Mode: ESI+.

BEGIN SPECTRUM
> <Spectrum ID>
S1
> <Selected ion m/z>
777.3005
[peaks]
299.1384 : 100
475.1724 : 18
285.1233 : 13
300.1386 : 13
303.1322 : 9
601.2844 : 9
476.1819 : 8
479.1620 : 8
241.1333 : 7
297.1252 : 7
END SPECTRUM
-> Tentative composition C39H45N4O13+. This scan alone may not settle the call. Estimated probability 0.72. Elutes at 4.0 min.
Peak formulas, by exact mass: 299.1384 = C17H19N2O3+; 285.1233 = C16H17N2O3+; 241.1333 = C15H17N2O+

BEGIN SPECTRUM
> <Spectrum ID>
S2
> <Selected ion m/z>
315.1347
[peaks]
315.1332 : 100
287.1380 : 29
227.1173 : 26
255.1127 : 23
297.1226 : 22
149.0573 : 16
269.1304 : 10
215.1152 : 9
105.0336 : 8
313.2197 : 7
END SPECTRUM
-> C17H19N2O4+; most likely C17H18N2O4 as [M+H]+. No structure assigned. Estimated probability 0.84. Elutes at 3.9 min.
Peak formulas, by exact mass: 315.1332 = C17H19N2O4+ (precursor); 297.1226 = C17H17N2O3+ loss of H2O; 287.1380 = C16H19N2O3+ loss of CO; 269.1304 = C16H17N2O2+ loss of CH2O2; 255.1127 = C15H15N2O2+ loss of C2H4O2; 227.1173 = C14H15N2O+ loss of C3H4O3; 105.0336 = C7H5O+

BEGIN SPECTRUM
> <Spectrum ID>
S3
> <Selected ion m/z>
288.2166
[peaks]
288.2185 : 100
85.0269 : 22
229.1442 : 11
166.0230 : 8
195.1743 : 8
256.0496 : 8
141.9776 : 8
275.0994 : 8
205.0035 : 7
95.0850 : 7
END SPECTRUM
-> Composition C15H30NO4+; not identified further. Elutes at 3.6 min.

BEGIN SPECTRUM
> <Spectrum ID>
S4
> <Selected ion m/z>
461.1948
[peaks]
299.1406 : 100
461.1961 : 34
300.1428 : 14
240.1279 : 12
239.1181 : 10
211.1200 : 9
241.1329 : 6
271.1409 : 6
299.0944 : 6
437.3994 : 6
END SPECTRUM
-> Mass differences fit C6H10O5 to 299.1406. Elutes at 3.4 min.

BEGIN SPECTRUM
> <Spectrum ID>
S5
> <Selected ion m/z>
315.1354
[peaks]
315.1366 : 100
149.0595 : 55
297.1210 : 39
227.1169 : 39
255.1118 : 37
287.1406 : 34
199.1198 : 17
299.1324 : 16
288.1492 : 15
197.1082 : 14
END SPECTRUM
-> C17H19N2O4+; most likely C17H18N2O4 as [M+H]+. No structure assigned. Estimated probability 0.82. Elutes at 3.9 min.
Peak formulas, by exact mass: 315.1366 = C17H19N2O4+ (precursor); 297.1210 = C17H17N2O3+ loss of H2O; 287.1406 = C16H19N2O3+ loss of CO; 255.1118 = C15H15N2O2+ loss of C2H4O2; 227.1169 = C14H15N2O+ loss of C3H4O3; 197.1082 = C13H13N2+; 149.0595 = C9H9O2+

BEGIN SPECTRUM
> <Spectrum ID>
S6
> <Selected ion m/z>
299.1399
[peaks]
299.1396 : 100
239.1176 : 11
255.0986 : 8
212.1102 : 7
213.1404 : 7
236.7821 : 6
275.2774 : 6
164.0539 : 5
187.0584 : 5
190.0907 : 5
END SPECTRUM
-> Tentative composition C17H19N2O3+. This scan alone may not settle the call. Elutes at 3.8 min.

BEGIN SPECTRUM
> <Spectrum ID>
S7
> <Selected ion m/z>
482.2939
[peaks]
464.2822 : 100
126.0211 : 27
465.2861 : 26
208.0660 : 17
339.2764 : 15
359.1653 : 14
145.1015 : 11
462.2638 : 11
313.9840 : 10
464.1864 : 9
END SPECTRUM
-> Mass differences fit H2O to 464.2822. Fragments with one fitting formula: 145.1015 C11H13+. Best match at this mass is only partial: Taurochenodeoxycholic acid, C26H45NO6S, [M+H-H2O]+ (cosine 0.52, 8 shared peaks). Elutes at 3.6 min.

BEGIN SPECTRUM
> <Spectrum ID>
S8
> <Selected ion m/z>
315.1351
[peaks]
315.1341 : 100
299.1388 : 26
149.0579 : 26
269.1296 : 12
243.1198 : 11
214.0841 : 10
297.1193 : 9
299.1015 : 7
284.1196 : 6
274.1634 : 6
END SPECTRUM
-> C17H19N2O4+; most likely C17H18N2O4 as [M+H]+. No structure assigned. Elutes at 3.7 min.

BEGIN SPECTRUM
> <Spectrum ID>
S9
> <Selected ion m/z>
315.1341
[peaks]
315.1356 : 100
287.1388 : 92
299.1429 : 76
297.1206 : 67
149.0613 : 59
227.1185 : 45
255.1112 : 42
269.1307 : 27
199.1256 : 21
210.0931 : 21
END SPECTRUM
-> Tentative composition C17H19N2O4+. This scan alone may not settle the call. Elutes at 3.8 min.

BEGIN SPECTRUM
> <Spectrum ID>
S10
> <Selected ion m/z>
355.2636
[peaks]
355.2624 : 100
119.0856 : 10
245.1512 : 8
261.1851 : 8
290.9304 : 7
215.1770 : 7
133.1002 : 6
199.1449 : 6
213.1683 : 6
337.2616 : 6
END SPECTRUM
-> Tentative composition C24H35O2+. Elutes at 4.0 min.

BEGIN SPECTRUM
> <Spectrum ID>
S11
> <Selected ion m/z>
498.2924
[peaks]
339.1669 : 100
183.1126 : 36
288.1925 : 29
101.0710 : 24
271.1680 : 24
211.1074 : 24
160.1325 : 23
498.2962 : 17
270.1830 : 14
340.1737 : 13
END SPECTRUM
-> Fragments with one fitting formula: 101.0710 C4H9N2O+. Formula candidates: C23H40N5O7+ 0.42. Elutes at 3.4 min.

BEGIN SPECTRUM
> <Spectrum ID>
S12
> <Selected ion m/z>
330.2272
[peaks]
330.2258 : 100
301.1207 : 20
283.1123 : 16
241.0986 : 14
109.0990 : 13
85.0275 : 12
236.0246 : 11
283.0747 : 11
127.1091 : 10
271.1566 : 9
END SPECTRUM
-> Tentative composition C17H32NO5+. This scan alone may not settle the call. Elutes at 3.3 min.

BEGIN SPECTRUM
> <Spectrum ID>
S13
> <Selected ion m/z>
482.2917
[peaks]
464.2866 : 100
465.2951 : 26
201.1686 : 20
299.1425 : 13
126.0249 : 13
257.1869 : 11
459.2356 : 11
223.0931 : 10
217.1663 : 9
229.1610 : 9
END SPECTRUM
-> No confident match or formula. Elutes at 3.6 min.

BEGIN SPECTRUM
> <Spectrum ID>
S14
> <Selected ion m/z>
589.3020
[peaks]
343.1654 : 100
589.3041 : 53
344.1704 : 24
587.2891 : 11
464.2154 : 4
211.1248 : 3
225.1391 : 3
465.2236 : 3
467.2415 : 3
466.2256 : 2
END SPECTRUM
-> Tentatively C=CC1=C(C)C(CC2=NC(=Cc3[nH]c(CC4NC(=O)C(C)=C4CC)c(C)c3CCC(=O)O)C(CCC(=O)O)=C2C)NC1=O (C33H40N4O6, [M+H]+). Likely class: Tetrapyrroles and derivatives. Estimated probability 0.59. Elutes at 3.6 min.
Structure candidates for C33H40N4O6 [M+H]+, most likely first: C=CC1=C(C)C(CC2=NC(=Cc3[nH]c(CC4NC(=O)C(C)=C4CC)c(C)c3CCC(=O)O)C(CCC(=O)O)=C2C)NC1=O: 0.59; none of these: 0.41
Peak formulas, by exact mass: 589.3041 = C33H41N4O6+ (precursor); 343.1654 = C19H23N2O4+

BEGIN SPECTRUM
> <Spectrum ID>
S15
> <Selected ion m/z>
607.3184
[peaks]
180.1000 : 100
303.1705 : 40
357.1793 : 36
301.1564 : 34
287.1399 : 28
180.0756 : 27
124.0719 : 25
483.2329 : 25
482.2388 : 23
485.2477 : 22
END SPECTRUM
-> Tentative composition C33H43N4O7+. Likely class: Tetrapyrroles and derivatives. This scan alone may not settle the call. Estimated probability 0.71. Elutes at 3.9 min.
Peak formulas, by exact mass: 303.1705 = C17H23N2O3+; 287.1399 = C16H19N2O3+; 180.0756 = C8H10N3O2+

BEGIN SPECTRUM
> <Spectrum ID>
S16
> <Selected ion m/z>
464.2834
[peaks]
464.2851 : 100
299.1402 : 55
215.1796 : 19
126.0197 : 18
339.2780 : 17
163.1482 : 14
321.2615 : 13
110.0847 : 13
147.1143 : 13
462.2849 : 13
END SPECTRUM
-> Tentative composition C26H42NO4S+. This scan alone may not settle the call. Elutes at 3.6 min.

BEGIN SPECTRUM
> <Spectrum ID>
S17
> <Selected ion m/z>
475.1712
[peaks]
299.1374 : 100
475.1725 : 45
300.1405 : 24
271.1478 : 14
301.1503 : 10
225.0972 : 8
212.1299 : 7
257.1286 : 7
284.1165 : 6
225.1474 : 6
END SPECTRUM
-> Mass differences fit C6H8O6 to 299.1374. Formula candidates: C23H27N2O9+ 0.10. Elutes at 3.4 min.

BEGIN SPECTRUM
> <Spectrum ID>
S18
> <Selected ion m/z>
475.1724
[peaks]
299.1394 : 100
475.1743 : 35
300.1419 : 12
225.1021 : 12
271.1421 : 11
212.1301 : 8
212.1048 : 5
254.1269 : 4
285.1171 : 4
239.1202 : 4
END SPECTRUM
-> Mass differences fit C6H8O6 to 299.1394. Formula candidates: C24H31N2O4S2+ 0.10; C23H27N2O9+ 0.09. Elutes at 3.4 min.

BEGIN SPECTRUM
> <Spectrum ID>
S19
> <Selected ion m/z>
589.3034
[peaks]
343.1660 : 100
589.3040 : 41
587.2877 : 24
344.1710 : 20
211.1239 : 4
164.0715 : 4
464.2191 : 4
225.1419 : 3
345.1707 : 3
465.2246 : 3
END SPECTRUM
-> Tentatively C=CC1=C(C)C(CC2=NC(=Cc3[nH]c(CC4NC(=O)C(C)=C4CC)c(C)c3CCC(=O)O)C(CCC(=O)O)=C2C)NC1=O (C33H40N4O6, [M+H]+). Likely class: Tetrapyrroles and derivatives. Estimated probability 0.59. Elutes at 3.6 min.
Structure candidates for C33H40N4O6 [M+H]+, most likely first: C=CC1=C(C)C(CC2=NC(=Cc3[nH]c(CC4NC(=O)C(C)=C4CC)c(C)c3CCC(=O)O)C(CCC(=O)O)=C2C)NC1=O: 0.59; none of these: 0.41
Peak formulas, by exact mass: 589.3040 = C33H41N4O6+ (precursor); 343.1660 = C19H23N2O4+; 211.1239 = C14H15N2+; 164.0715 = C9H10NO2+

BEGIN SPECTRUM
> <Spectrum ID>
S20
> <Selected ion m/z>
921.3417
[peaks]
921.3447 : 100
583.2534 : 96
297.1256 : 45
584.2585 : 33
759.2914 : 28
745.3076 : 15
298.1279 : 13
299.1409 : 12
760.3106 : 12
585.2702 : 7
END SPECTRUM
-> Mass differences fit C6H10O5 to 759.2914, C6H8O6 to 745.3076. Elutes at 3.9 min.

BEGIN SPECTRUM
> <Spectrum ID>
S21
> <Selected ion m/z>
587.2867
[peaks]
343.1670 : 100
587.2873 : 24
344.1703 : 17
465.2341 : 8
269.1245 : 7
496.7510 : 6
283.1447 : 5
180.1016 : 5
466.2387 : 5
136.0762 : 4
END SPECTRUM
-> Tentative composition C33H39N4O6+. Estimated probability 0.89. Elutes at 3.6 min.
Structure candidates for C33H38N4O6 [M+H]+, most likely first: C=CC1=C(C)C(Cc2[nH]c(C=c3[nH]c(=CC4=NC(=O)C(C)C4=CC)c(C)c3CCC(=O)O)c(CCC(=O)O)c2C)NC1=O: 0.09; Phycourobilin, C=CC1=C(C)C(CC2=NC(=Cc3[nH]c(CC4NC(=O)C(C)=C4C=C)c(C)c3CCC(=O)O)C(CCC(=O)O)=C2C)NC1=O: 0.06; none of these: 0.85
Peak formulas, by exact mass: 587.2873 = C33H39N4O6+ (precursor); 466.2387 = C31H32NO3+; 283.1447 = C17H19N2O2+; 269.1245 = C11H17N4O4+; 180.1016 = C10H14NO2+; 136.0762 = C8H10NO+

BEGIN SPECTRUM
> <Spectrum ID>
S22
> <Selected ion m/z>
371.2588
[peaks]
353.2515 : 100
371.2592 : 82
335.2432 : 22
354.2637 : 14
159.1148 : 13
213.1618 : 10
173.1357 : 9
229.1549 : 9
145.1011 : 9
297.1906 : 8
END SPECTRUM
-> Tentative composition C24H35O3+. Elutes at 3.9 min.

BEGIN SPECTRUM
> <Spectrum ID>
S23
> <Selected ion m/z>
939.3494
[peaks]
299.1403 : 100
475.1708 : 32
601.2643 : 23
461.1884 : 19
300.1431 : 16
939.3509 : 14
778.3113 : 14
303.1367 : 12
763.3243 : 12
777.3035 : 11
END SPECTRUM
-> Tentative composition C45H55N4O18+. Estimated probability 0.66. Elutes at 3.8 min.
Peak formulas, by exact mass: 939.3509 = C45H55N4O18+ (precursor); 303.1367 = C21H19O2+; 299.1403 = C17H19N2O3+

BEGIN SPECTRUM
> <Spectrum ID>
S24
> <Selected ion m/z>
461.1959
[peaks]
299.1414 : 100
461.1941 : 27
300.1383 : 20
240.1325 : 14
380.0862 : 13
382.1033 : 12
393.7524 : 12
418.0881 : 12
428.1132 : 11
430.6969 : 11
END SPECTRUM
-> Mass differences fit C6H10O5 to 299.1414. Elutes at 3.4 min.

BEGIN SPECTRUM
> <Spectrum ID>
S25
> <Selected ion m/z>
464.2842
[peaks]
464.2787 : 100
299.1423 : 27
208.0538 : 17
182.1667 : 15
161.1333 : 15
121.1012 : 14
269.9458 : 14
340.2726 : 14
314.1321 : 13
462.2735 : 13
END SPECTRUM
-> Tentative composition C26H42NO4S+. This scan alone may not settle the call. Elutes at 3.6 min.

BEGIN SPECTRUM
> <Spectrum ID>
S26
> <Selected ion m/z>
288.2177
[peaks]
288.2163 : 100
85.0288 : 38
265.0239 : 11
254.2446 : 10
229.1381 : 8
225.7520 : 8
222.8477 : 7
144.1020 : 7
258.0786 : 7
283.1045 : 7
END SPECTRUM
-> Tentative composition C15H30NO4+. Elutes at 3.6 min.

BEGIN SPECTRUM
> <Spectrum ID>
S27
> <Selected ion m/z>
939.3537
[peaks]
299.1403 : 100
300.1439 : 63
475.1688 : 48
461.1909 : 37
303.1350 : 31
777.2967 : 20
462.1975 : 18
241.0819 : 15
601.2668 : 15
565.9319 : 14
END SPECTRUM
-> Mass differences fit C6H10O5 to 777.2967. Elutes at 3.8 min.

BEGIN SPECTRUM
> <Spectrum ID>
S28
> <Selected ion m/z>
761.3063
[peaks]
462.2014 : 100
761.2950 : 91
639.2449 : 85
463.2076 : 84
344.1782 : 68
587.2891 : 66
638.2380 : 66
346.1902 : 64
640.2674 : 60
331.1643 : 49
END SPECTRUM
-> No annotation. Elutes at 3.8 min.

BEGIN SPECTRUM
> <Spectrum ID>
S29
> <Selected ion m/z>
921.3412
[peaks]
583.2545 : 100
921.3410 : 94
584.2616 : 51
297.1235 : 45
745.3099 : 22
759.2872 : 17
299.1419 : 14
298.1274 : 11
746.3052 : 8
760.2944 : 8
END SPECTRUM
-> Tentative composition C42H58NaO21+. This scan alone may not settle the call. Estimated probability 0.75. Elutes at 3.9 min.
Peak formulas, by exact mass: 921.3410 = C42H58NaO21+ (precursor); 297.1235 = C20H18NaO+

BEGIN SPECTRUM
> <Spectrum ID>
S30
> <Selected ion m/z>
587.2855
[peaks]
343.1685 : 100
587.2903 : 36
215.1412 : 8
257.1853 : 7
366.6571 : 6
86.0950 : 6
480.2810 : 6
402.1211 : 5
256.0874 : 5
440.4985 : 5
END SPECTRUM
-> Tentative composition C33H39N4O6+. Estimated probability 0.61. Elutes at 3.6 min.
Peak formulas, by exact mass: 587.2903 = C33H39N4O6+ (precursor); 343.1685 = C24H23O2+; 257.1853 = C13H25N2O3+; 256.0874 = C17H10N3+

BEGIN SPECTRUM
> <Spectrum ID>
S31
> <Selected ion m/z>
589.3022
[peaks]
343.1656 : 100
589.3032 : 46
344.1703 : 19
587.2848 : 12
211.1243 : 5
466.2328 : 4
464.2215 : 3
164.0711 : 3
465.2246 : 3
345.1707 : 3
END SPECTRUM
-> Tentatively C=CC1=C(C)C(CC2=NC(=Cc3[nH]c(CC4NC(=O)C(C)=C4CC)c(C)c3CCC(=O)O)C(CCC(=O)O)=C2C)NC1=O (C33H40N4O6, [M+H]+). Likely class: Tetrapyrroles and derivatives. Estimated probability 0.59. Elutes at 3.6 min.
Structure candidates for C33H40N4O6 [M+H]+, most likely first: C=CC1=C(C)C(CC2=NC(=Cc3[nH]c(CC4NC(=O)C(C)=C4CC)c(C)c3CCC(=O)O)C(CCC(=O)O)=C2C)NC1=O: 0.59; none of these: 0.41
Peak formulas, by exact mass: 589.3032 = C33H41N4O6+ (precursor); 343.1656 = C19H23N2O4+; 211.1243 = C14H15N2+

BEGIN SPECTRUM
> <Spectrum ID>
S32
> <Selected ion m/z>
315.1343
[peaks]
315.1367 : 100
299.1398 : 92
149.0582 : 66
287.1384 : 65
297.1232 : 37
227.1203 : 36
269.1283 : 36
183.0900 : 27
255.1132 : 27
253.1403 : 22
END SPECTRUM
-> C17H19N2O4+; most likely C17H18N2O4 as [M+H]+. No structure assigned. Elutes at 3.8 min.

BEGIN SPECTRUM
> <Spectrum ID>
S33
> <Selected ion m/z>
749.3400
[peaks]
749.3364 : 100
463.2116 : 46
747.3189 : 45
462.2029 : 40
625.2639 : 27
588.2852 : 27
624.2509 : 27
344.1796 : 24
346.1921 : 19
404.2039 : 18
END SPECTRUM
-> Formula candidates: C40H53N4O6S2+ 0.17. Elutes at 3.7 min.

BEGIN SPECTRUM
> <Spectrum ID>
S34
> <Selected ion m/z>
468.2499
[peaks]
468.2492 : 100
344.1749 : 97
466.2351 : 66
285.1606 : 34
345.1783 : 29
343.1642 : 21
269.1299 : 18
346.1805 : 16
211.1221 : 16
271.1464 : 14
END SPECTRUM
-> Formula candidates: C26H34N3O5+ 0.29. Elutes at 3.4 min.

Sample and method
Source: Homo sapiens
MS platform: impact
Preparation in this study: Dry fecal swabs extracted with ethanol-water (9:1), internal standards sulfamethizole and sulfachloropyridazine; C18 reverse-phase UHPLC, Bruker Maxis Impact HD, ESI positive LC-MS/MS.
Study design: Fecal metabolomics of healthy rural infants sampled repeatedly over a series of study visits in a legume supplementation study. The design supports comparing metabolite profiles across study days within the same infants.
Method: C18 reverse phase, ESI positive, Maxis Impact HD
Clinical group: healthy
Time: day 2
Material: feces
Extract: ethanol-water (9:1)
Title: Malawi Legume Study
Tags: Stool, metabolomics
